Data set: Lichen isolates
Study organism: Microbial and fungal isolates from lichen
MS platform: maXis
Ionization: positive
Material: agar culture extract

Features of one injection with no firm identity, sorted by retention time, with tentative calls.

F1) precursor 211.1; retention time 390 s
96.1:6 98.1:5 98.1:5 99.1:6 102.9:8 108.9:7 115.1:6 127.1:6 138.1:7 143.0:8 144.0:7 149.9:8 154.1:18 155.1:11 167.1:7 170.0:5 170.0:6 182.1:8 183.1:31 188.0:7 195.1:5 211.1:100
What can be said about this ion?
Ion formula probably C11H19N2O2+.

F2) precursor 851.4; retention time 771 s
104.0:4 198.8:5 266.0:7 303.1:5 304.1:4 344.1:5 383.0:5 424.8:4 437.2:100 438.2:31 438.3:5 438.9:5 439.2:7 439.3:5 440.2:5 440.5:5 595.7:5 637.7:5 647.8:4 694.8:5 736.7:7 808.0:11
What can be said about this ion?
Ion formula probably C48H60NaO12+. Estimated probability 0.79.

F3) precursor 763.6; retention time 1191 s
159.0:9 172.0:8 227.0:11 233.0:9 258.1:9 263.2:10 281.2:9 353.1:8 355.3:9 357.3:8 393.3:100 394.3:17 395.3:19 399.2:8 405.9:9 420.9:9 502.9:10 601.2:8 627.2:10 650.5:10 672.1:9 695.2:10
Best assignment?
Ion formula probably C41H84N2O8P+.

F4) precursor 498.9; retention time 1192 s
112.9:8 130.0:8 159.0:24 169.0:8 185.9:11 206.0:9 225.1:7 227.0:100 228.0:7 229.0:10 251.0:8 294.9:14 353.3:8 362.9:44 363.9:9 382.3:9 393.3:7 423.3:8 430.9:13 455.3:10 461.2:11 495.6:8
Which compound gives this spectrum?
Likely inorganic or metal-containing ion. A better scan would help confirm this. Estimated probability 0.60.

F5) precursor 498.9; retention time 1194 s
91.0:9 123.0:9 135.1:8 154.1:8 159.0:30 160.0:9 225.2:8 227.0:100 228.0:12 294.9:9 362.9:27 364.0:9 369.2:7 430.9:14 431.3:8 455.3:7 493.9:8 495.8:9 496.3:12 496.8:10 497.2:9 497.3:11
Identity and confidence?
Likely inorganic or metal-containing ion. A better scan would help confirm this. Estimated probability 0.63.
